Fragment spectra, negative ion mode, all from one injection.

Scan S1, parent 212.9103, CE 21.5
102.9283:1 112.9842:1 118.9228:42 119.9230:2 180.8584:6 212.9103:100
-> Likely inorganic or metal-containing ion. (p = 0.80). tR 22.0 min.

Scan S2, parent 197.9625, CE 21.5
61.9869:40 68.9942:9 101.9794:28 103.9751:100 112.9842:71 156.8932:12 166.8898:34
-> Likely inorganic or metal-containing ion. (p = 0.80). tR 22.0 min.

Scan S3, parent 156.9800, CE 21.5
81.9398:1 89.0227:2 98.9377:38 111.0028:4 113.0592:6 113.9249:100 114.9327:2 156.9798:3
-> Likely inorganic or metal-containing ion. (p = 0.80). tR 22.0 min.

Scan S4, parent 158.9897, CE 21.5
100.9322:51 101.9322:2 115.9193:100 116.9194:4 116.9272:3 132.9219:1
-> Likely inorganic or metal-containing ion. (p = 0.80) The spectrum may be mixed. tR 22.0 min.

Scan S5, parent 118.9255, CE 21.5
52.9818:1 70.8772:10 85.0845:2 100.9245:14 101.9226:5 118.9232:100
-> Likely inorganic or metal-containing ion. (p = 0.65) The spectrum may be mixed. tR 22.0 min.

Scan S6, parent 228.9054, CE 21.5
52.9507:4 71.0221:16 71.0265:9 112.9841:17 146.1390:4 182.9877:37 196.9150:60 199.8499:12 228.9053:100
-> Likely inorganic or metal-containing ion. (p = 0.80). tR 22.0 min.

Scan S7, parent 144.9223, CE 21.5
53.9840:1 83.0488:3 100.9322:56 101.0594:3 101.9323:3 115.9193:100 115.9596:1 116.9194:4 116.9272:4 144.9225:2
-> Likely inorganic or metal-containing ion. (p = 0.80). tR 22.0 min.

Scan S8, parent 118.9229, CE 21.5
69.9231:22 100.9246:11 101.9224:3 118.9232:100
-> Likely inorganic or metal-containing ion. (p = 0.80) The spectrum may be mixed. tR 22.0 min.

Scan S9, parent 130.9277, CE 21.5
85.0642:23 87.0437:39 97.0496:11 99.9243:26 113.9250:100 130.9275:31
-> Likely inorganic or metal-containing ion. (p = 0.80). tR 22.0 min.

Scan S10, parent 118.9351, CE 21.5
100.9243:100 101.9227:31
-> Likely inorganic or metal-containing ion. A better scan would help confirm this. (p = 0.78) The spectrum may be mixed. tR 22.1 min.

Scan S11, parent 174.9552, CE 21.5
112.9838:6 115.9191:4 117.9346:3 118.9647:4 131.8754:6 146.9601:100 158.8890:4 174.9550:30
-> Likely inorganic or metal-containing ion. (p = 0.80). tR 22.1 min.

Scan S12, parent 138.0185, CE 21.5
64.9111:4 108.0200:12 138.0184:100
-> Likely inorganic or metal-containing ion. A better scan would help confirm this. (p = 0.78). tR 22.1 min.

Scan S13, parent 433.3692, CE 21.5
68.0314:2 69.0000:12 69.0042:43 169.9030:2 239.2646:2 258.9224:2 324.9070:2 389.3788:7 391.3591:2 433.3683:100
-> The ion is C28H49O3-. A better scan would help confirm this. tR 22.1 min.

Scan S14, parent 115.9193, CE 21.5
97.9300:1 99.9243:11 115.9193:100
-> Likely inorganic or metal-containing ion. A better scan would help confirm this. (p = 0.78). tR 22.1 min.

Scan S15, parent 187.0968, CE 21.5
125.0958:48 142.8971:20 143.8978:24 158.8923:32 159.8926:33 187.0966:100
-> Likely inorganic or metal-containing ion. A better scan would help confirm this. (p = 0.78). tR 22.1 min.

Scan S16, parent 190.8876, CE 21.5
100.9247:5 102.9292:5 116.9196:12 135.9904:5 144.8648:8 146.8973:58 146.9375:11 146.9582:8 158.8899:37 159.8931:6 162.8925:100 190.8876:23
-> Likely inorganic or metal-containing ion. (p = 0.80) The spectrum may be mixed. tR 22.1 min.

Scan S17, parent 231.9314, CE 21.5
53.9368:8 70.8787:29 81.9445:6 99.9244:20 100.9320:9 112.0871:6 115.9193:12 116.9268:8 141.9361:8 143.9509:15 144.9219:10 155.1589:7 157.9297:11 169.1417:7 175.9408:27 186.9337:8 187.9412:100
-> Likely inorganic or metal-containing ion. (p = 0.80). tR 22.1 min.

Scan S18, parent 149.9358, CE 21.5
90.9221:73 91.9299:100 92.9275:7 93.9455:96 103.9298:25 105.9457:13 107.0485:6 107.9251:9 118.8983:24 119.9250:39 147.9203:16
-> Likely inorganic or metal-containing ion. (p = 0.80). tR 22.1 min.

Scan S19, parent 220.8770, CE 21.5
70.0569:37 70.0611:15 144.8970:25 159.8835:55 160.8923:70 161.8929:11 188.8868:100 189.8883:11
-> Likely inorganic or metal-containing ion. (p = 0.80). tR 22.1 min.

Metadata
Organism: Solanum lycopersicum
MS platform: Thermo Q Exactive Plus Orbitrap
Extract: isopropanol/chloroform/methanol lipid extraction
Material: roots
Method: C30 reversed phase, negative mode
Strain: Moneymaker
Treatment: hypoxia (48 h waterlogging)
Sample: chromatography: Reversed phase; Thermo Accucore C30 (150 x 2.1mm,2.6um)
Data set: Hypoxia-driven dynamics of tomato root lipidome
